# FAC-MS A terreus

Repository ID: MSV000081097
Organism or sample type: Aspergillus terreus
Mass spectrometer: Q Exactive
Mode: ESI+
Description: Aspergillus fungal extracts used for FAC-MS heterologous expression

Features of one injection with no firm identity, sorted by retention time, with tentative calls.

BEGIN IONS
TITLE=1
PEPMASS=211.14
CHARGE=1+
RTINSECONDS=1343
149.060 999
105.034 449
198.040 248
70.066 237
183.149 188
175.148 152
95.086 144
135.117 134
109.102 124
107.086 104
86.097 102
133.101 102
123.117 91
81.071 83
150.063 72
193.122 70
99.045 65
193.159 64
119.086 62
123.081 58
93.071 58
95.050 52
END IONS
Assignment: Small ions: 135.117 C10H15+.

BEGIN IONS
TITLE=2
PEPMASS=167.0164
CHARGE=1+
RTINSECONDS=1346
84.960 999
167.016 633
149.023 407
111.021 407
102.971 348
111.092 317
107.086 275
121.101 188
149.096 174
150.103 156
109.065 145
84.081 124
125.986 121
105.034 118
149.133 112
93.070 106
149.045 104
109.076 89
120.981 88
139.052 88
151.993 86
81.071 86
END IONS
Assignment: No confident match or formula.

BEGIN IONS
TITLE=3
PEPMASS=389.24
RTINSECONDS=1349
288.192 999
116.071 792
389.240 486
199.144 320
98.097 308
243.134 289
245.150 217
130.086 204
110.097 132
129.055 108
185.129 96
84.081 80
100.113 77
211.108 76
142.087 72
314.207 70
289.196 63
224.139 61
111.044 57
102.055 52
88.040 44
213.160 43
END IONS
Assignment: Small ions: 142.087 C7H12NO2+, 130.086 C6H12NO2+, 129.055 C6H9O3+, 116.071 C5H10NO2+, 111.044 C6H7O2+, 110.097 C7H12N+, 102.055 C4H8NO2+, 100.113 C6H14N+, 98.097 C6H12N+, 84.081 C5H10N+.

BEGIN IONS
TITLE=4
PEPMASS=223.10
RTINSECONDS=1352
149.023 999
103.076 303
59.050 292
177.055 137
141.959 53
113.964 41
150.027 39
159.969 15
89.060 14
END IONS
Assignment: Small ions: 103.076 C5H11O2+.

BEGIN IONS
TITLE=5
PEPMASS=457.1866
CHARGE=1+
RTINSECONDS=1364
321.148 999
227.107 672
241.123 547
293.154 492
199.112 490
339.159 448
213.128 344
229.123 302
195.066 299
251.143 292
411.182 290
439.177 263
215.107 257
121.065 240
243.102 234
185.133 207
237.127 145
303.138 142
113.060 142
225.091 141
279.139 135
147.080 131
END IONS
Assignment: Reads as calcium adduct ion (CaC16H35NO11+). Estimated probability 0.63.

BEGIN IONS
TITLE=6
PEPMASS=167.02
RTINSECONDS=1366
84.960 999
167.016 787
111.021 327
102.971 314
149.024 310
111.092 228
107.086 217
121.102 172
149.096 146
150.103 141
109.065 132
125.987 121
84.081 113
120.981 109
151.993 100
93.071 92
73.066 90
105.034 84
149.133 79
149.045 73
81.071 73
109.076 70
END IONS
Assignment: Unassigned.

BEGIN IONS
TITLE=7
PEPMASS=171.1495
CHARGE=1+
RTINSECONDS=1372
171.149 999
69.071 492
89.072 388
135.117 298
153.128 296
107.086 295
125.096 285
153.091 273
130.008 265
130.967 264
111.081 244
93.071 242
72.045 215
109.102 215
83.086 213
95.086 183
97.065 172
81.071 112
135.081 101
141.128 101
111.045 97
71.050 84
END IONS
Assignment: Small ions: 141.128 C9H17O+, 125.096 C8H13O+, 111.081 C7H11O+, 109.102 C8H13+, 97.065 C6H9O+, 95.086 C7H11+.

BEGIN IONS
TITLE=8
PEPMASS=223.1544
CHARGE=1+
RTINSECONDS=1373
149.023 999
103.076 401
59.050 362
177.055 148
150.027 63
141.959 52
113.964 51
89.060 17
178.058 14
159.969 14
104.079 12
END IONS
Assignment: Small ions: 103.076 C5H11O2+.

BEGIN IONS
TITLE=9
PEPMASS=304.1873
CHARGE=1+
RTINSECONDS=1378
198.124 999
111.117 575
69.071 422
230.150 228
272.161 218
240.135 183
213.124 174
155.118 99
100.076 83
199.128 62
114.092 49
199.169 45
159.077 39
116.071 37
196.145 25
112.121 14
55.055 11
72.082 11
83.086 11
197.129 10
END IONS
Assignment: Small ions: 155.118 C8H15N2O+, 111.117 C8H15+, 100.076 C5H10NO+.

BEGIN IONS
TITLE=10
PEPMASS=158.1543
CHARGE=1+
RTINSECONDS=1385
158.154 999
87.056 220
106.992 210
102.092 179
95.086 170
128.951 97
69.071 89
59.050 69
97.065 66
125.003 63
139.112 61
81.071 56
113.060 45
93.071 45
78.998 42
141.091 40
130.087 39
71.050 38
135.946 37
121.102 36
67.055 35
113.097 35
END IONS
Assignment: Small ions: 113.097 C7H13O+, 102.092 C5H12NO+.

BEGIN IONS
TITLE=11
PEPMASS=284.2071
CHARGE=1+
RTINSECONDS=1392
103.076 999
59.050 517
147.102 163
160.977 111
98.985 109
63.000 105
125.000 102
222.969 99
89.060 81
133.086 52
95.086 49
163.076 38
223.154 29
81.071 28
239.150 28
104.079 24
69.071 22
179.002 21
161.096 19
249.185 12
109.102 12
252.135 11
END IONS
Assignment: No confident match or formula.

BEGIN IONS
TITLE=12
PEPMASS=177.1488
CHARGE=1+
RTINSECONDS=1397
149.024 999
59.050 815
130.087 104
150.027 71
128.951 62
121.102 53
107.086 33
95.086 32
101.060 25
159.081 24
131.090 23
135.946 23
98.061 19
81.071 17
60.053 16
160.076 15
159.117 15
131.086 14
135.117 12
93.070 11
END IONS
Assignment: No annotation.

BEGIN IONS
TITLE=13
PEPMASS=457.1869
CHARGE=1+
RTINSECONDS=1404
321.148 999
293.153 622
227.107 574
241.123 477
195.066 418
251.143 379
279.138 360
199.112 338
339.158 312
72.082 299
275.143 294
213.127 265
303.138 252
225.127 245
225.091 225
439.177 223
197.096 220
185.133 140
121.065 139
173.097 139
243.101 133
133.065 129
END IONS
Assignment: Reads as calcium adduct ion (CaC16H35NO11+). Estimated probability 0.63.

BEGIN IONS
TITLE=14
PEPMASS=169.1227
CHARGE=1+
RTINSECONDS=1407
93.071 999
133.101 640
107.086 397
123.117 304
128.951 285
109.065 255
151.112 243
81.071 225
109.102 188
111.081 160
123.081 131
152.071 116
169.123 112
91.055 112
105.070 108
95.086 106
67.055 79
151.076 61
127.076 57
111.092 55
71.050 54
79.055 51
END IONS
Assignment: Small ions: 151.112 C10H15O+, 127.076 C7H11O2+, 123.117 C9H15+, 123.081 C8H11O+, 111.092 C6H11N2+, 111.081 C7H11O+, 109.102 C8H13+, 109.065 C7H9O+, 107.086 C8H11+, 95.086 C7H11+, 93.071 C7H9+.

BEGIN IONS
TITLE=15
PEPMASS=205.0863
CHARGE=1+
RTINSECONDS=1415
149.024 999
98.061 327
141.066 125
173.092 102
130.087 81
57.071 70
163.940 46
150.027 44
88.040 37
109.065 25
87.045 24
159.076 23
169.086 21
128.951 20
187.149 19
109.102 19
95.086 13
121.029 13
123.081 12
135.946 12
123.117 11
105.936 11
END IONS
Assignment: Small ions: 130.087 C6H12NO2+, 98.061 C5H8NO+.

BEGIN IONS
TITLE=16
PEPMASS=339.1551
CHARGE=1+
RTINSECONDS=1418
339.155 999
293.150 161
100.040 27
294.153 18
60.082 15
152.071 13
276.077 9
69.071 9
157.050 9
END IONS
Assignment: Small ions: 157.050 C7H9O4+, 152.071 C8H10NO2+, 100.040 C4H6NO2+.

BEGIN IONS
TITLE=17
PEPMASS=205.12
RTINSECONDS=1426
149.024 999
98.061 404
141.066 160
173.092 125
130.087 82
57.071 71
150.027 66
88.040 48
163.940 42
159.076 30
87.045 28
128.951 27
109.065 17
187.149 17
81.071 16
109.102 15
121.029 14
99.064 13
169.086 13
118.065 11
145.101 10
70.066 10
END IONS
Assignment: Small ions: 173.092 C7H13N2O3+, 130.087 C6H12NO2+, 98.061 C5H8NO+.

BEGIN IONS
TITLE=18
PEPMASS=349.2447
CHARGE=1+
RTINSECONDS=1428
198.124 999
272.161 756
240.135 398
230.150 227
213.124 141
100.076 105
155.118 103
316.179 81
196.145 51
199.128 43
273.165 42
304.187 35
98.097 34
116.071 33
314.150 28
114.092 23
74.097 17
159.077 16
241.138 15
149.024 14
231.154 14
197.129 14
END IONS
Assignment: Small ions: 155.118 C8H15N2O+, 100.076 C5H10NO+.

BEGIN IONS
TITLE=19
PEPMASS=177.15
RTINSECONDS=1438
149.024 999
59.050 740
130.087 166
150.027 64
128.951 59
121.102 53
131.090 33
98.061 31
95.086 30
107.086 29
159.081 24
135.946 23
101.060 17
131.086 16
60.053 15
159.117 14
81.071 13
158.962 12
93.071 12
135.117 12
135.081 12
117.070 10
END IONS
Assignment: Small ions: 121.102 C9H13+.

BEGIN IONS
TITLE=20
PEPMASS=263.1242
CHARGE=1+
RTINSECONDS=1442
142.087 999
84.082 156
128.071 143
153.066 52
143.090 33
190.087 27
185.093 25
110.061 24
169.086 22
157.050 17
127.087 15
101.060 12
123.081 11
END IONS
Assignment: Small ions: 142.087 C7H12NO2+, 128.071 C6H10NO2+.

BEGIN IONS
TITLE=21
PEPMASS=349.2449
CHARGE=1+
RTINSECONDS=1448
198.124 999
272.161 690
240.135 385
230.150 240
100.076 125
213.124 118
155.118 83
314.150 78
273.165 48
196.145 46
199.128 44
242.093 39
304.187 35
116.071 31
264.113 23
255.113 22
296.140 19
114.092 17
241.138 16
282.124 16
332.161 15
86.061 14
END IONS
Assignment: Small ions: 155.118 C8H15N2O+, 100.076 C5H10NO+.

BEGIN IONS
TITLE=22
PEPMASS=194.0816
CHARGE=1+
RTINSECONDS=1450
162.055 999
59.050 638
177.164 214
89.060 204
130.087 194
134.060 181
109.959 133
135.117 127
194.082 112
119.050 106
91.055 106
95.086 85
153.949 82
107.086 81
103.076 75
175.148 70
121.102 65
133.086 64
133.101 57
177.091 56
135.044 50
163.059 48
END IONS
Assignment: Small ions: 130.087 C6H12NO2+, 107.086 C8H11+, 95.086 C7H11+.
